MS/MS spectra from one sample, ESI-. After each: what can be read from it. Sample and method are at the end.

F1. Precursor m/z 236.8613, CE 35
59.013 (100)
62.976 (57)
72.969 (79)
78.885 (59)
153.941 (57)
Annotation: Likely inorganic or metal-containing ion. It comes off at 20.5 min.

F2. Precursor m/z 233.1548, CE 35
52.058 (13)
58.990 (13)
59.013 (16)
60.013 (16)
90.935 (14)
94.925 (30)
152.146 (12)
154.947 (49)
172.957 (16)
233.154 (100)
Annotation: Best ion formula, uncertain: C15H21O2-. A better scan would help confirm this. Some main peaks are unassigned, so the spectrum may be mixed. It comes off at 20.5 min.

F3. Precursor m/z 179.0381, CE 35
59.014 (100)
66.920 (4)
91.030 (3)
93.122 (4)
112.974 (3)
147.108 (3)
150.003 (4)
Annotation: Ion C6H11O4S-, likely [M-H]- of C6H12O4S; structure open. A better scan would help confirm this. It comes off at 20.5 min.

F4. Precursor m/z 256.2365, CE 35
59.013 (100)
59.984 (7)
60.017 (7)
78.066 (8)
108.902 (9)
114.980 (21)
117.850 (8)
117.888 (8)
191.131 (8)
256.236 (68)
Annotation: Ion C16H31O2-, likely [M-H]- of C16H32O2; structure open. Class: Fatty Acyls. What was isolated is the M+1 isotope of that ion. It comes off at 20.5 min.

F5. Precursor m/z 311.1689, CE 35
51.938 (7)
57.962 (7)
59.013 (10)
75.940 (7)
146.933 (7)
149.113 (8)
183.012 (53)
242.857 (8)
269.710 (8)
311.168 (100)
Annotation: Fragment formulas: 183.012 C8H7O3S-, 59.013 C2H3O2-. Best ion formula, uncertain: C17H27O3S-. It comes off at 20.5 min.
Possible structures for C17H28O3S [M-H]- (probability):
- 0.10 4-undecan-3-ylbenzenesulfonic acid, CCCCCCCCC(CC)c1ccc(S(=O)(=O)O)cc1
- 0.05 C11-LAS, CCCCCCC(CCCC)c1ccc(S(=O)(=O)O)cc1
- 0.04 4-undecylbenzenesulfonic acid, CCCCCCCCCCCc1ccc(S(=O)(=O)O)cc1
- 0.81 something else

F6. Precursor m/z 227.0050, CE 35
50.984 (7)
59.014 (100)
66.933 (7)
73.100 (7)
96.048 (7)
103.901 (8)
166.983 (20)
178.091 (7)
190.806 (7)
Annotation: Best ion formula, uncertain: C6H11O5S2-. A better scan would help confirm this. The spectrum may be mixed. It comes off at 20.5 min.

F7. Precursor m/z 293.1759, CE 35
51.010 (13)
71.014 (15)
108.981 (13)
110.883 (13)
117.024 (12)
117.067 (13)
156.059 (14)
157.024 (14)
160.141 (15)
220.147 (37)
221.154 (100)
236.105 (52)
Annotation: Composition C17H25O4-; not identified further. A better scan would help confirm this. It comes off at 20.6 min.

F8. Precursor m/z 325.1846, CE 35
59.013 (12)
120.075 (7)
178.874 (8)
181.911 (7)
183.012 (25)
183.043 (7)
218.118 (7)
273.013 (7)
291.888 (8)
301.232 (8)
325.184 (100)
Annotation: Composition C18H29O3S-; not identified further. A better scan would help confirm this. It comes off at 20.6 min.

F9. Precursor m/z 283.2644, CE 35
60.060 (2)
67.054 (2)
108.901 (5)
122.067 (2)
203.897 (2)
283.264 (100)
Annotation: Best ion formula, uncertain: C18H35O2-. It comes off at 20.6 min.

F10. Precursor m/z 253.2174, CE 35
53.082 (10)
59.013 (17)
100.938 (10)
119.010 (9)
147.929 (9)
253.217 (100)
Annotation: Ion C16H29O2-, likely [M-H]- of C16H30O2; structure open. It comes off at 20.6 min.

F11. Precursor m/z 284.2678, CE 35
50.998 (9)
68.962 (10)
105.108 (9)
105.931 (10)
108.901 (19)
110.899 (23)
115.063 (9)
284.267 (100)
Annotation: Best ion formula, uncertain: C18H35O2-. What was isolated is the M+1 isotope of that ion. It comes off at 20.6 min.

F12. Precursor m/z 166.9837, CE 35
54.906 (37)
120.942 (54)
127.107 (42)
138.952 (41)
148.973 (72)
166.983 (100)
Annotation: Likely inorganic or metal-containing ion. It comes off at 20.6 min.

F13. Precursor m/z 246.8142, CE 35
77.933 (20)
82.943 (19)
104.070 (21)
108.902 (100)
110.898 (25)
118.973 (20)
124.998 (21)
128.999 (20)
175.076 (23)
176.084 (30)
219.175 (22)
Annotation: Likely inorganic or metal-containing ion. A better scan would help confirm this. The spectrum may be mixed. It comes off at 20.6 min.

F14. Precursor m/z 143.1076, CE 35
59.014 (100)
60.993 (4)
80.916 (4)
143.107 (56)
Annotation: Ion C8H15O2-, likely [M-H]- of C8H16O2; structure open. It comes off at 20.6 min.
Possible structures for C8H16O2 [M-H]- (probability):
- 0.03 octanoate, CCCCCCCC(=O)O
- 0.03 Hexyl acetate, CCCCCCOC(C)=O
- 0.03 Valproic acid, CCCC(CCC)C(=O)O
- 0.03 3,5-dimethylhexanoic acid, CC(C)CC(C)CC(=O)O
- 0.03 5,5-dimethylhexanoic acid, CC(C)(C)CCCC(=O)O
- 0.85 something else

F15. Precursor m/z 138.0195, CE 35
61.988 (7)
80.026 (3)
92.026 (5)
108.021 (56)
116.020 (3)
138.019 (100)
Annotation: Composition C6H4NO3-; not identified further. It comes off at 20.6 min.

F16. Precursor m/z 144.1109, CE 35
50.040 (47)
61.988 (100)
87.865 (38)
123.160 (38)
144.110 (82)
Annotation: Best ion formula, uncertain: C8H15O2-. What was isolated is the M+1 isotope of that ion. It comes off at 20.6 min.

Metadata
Organism: Vibrio cholerae
Acquired on: Thermo Fusion Orbitrap
This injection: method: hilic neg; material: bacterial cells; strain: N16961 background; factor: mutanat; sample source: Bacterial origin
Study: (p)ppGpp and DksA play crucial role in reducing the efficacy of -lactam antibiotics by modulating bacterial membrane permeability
